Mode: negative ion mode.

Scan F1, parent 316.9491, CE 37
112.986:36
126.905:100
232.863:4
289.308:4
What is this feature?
Reads as inorganic or metal-containing ion. Estimated probability 0.65. The spectrum may be mixed. Elutes at 13.5 min.

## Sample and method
Sample origin: Mus musculus
Acquired on: Thermo Q Exactive Plus Orbitrap
Preparation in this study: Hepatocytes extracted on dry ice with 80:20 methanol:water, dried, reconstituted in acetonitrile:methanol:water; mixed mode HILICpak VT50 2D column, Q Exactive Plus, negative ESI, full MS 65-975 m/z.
Study design: Primary hepatocytes from GLS2 knockout and wild-type mice were compared after a glutamine-free period and 60 min of glutamine resupply. The aim was to find metabolite features altered by GLS2 loss and to test a retention time prediction model for identifying them.
Run details: material: primary hepatocytes; genotype: wild type; treatment: 5 mM glutamine resupply after glutamine-free medium; time: 60 min after glutamine
Study: GLS2KO vs WT mouse hepatocytes
